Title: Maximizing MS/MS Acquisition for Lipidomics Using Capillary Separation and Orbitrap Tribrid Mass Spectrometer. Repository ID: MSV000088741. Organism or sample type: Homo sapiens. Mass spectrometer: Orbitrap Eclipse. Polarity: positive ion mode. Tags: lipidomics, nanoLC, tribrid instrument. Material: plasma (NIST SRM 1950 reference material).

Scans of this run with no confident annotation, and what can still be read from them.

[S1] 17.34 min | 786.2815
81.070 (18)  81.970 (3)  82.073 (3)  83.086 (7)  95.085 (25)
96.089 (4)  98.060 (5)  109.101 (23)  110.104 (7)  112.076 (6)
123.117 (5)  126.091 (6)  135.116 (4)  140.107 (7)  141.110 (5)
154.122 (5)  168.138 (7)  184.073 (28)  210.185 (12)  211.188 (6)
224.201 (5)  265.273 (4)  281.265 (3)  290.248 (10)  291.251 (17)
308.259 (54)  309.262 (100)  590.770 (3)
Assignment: Low-mass fragments fit 168.138 C10H18NO+, 154.122 C9H16NO+, 140.107 C8H14NO+, 126.091 C7H12NO+, 112.076 C6H10NO+, 109.101 C8H13+, 95.085 C7H11+, 83.086 C6H11+, 81.070 C6H9+.

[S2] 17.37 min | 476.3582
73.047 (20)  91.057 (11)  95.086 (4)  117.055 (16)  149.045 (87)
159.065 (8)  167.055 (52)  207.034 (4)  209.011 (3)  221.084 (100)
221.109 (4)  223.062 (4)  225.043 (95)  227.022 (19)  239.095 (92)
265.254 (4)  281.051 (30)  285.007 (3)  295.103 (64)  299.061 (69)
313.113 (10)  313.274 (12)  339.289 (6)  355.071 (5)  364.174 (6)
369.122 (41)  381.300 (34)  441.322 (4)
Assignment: Low-mass fragments fit 159.065 C7H11O4+, 117.055 C5H9O3+.

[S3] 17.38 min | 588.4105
67.054 (8)(C5H7+)  71.085 (3)  74.096 (5)  88.076 (4)  88.112 (19)
95.049 (4)(C6H7O+)  95.086 (7)(C7H11+)  102.127 (6)  111.044 (11)(C6H7O2+)  113.059 (4)
129.054 (6)(C6H9O3+)  185.080 (64)(C9H13O4+)  187.096 (10)(C9H15O4+)  231.975 (3)  270.951 (3)
313.273 (35)(C19H37O3+)  315.143 (18)(C15H23O7+)  425.261 (4)  425.326 (100)(C25H45O5+)  441.322 (47)(C28H43NO3+•)
Assignment: Tentative composition C31H58NO9+. This ion alone may not settle the call.

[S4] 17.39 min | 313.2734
55.018 (29)(C3H3O+)  55.054 (3)  57.033 (5)(C3H5O+)  57.070 (26)(C4H9+)  58.073 (6)
67.054 (2)  69.070 (6)(C5H9+)  71.085 (18)(C5H11+)  72.089 (5)  79.054 (3)
81.070 (25)(C6H9+)  83.085 (5)(C6H11+)  85.101 (7)(C6H13+)  91.054 (100)(C7H7+)  92.057 (56)
95.085 (13)(C7H11+)  96.088 (5)  97.101 (5)(C7H13+)  98.104 (3)  99.080 (3)
109.101 (5)(C8H13+)  110.105 (3)  123.117 (2)  125.095 (2)  149.023 (37)
150.026 (29)  225.111 (16)  226.043 (4)
Assignment: Likely the lipid MG 16:0 (C19H38O4, [M+H-H2O]+). A better scan would help confirm this.

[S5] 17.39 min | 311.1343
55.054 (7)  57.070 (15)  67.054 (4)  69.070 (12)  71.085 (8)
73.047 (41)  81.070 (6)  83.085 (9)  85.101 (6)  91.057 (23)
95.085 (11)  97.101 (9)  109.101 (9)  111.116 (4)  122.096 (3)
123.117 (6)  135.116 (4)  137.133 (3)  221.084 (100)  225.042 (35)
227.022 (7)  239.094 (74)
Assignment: Likely siloxane background ion.

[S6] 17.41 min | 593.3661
80.023 (4)  169.047 (12)(C6H10NaO4+)  184.074 (7)  240.164 (5)  246.115 (5)
270.721 (5)  307.005 (5)  425.326 (8)(C25H45O5+)  447.308 (32)  463.303 (34)
593.366 (100)(C31H54NaO9+ precursor)
Assignment: Tentative composition C31H54NaO9+. A better scan would help confirm this.

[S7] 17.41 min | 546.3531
86.096 (12)(C5H12N+)  104.107 (100)(C5H14NO+)  146.982 (12)(C2H5NaO4P+)  184.073 (6)  341.305 (7)
487.280 (63)(C23H45NaO7P+ loss of C3H9N)  546.354 (15)(C26H54NNaO7P+ precursor)
Assignment: Likely formula C26H54NO7P ([M+Na]+, ion C26H54NNaO7P+).

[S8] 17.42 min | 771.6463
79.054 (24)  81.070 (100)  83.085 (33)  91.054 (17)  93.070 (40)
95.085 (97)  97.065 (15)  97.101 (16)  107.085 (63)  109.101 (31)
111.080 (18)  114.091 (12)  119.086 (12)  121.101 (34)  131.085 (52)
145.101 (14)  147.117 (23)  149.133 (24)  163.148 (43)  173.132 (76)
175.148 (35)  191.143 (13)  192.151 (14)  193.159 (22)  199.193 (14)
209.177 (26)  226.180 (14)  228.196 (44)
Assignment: Low-mass fragments fit 173.132 C13H17+, 163.148 C12H19+, 149.133 C11H17+, 147.117 C11H15+, 145.101 C11H13+, 131.085 C10H11+, 121.101 C9H13+, 119.086 C9H11+, 114.091 C6H12NO+, 111.080 C7H11O+, 109.101 C8H13+, 107.085 C8H11+, 97.101 C7H13+, 97.065 C6H9O+, 95.085 C7H11+, 93.070 C7H9+, 91.054 C7H7+, 83.085 C6H11+, 81.070 C6H9+, 79.054 C6H7+. Commonly read as 91.054 (benzyl or tropylium), though other structures fit.

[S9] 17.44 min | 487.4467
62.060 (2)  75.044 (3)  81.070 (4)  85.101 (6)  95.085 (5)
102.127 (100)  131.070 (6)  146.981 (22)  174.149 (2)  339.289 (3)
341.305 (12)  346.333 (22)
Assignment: Ranked ion formulas (unconfirmed): C28H59N2O4+ (score 0.27, explains 72%). Low-mass fragments fit 131.070 C6H11O3+, 102.127 C6H16N+, 85.101 C6H13+.

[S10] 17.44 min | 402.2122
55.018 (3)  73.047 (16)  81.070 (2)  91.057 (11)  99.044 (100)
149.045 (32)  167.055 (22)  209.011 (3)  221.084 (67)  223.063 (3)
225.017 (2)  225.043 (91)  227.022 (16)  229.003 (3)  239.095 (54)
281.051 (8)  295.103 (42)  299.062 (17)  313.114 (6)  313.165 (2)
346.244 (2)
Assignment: Likely siloxane background ion.

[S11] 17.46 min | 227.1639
55.018 (11)(C3H3O+)  55.054 (100)(C4H7+)  57.070 (4)  67.054 (5)(C5H7+)  69.070 (5)(C5H9+)
73.028 (23)(C3H5O2+)  79.054 (4)  81.070 (6)(C6H9+)  82.073 (4)  83.085 (50)(C6H11+)
93.070 (4)  95.085 (6)(C7H11+)  96.088 (2)  97.101 (2)  100.112 (2)
107.085 (4)  108.089 (2)  121.101 (2)  122.104 (2)  131.084 (2)
Assignment: Likely formula C13H22O3 ([M+H]+, ion C13H23O3+).

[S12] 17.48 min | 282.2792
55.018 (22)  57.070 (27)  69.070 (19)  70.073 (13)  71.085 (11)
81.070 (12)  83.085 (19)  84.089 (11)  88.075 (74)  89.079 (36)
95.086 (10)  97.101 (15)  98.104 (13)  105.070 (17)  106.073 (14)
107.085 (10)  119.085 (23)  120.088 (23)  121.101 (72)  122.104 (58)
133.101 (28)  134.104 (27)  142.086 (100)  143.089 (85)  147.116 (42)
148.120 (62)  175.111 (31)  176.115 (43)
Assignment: Tentative composition C18H36NO+. Some main peaks are unassigned, so the spectrum may be mixed.

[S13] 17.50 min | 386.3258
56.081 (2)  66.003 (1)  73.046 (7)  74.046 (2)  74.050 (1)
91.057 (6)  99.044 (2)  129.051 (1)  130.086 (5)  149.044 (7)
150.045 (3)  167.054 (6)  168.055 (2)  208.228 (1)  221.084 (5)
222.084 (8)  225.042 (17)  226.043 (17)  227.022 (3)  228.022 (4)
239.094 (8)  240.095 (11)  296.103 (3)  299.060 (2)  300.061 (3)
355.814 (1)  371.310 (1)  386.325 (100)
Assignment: Likely siloxane background ion. A better scan would help confirm this.

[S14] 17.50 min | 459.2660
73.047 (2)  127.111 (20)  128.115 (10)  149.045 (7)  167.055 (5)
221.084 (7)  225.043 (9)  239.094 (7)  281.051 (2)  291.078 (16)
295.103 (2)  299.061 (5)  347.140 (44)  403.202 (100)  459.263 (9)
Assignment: Likely siloxane background ion.

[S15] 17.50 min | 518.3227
86.096 (2)  104.107 (20)(C5H14NO+)  117.054 (2)  146.981 (3)  159.065 (100)(C7H11O4+)
265.252 (6)(C18H33O+)  381.299 (46)(C23H41O4+)  459.247 (11)(C21H41NaO7P+ loss of C3H9N)  518.319 (3)(C24H50NNaO7P+ precursor)
Assignment: Likely the lipid LPC 16:0 (C24H50NO7P, [M+Na]+).

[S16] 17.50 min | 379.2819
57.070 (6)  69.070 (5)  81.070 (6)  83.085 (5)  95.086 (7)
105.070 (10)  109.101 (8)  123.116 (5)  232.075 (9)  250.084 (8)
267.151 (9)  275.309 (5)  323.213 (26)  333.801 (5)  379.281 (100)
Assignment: Composition C21H40NaO4+; not identified further. This ion alone may not settle the call.

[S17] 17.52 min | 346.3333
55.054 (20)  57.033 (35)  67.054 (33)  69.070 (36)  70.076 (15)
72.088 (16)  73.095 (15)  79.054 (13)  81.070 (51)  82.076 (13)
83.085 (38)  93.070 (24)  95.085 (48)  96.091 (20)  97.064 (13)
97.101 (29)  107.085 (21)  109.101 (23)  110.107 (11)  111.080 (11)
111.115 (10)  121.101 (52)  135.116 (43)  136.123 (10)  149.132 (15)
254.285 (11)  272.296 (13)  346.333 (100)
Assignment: Low-mass fragments fit 135.116 C10H15+, 121.101 C9H13+, 111.080 C7H11O+, 109.101 C8H13+, 107.085 C8H11+, 97.101 C7H13+, 97.064 C6H9O+, 95.085 C7H11+, 93.070 C7H9+, 83.085 C6H11+, 81.070 C6H9+, 79.054 C6H7+, 69.070 C5H9+, 67.054 C5H7+, 57.033 C3H5O+, 55.054 C4H7+.

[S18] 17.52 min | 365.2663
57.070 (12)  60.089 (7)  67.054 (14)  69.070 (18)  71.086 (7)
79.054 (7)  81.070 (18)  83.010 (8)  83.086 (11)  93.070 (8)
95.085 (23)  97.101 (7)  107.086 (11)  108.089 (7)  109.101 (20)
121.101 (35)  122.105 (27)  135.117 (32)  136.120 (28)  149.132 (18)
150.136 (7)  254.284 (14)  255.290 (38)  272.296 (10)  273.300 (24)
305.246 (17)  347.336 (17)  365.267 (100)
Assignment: Low-mass fragments fit 149.132 C11H17+, 135.117 C10H15+, 121.101 C9H13+, 109.101 C8H13+, 107.086 C8H11+, 97.101 C7H13+, 95.085 C7H11+, 93.070 C7H9+, 83.086 C6H11+, 81.070 C6H9+, 79.054 C6H7+, 71.086 C5H11+, 69.070 C5H9+, 67.054 C5H7+, 57.070 C4H9+.

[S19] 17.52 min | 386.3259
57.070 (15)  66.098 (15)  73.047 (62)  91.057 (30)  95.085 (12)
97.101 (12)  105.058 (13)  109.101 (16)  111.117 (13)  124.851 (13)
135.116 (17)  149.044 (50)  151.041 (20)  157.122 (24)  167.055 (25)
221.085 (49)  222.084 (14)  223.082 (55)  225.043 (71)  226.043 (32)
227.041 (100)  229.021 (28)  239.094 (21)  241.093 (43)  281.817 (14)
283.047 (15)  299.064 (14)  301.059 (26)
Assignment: Likely siloxane background ion.
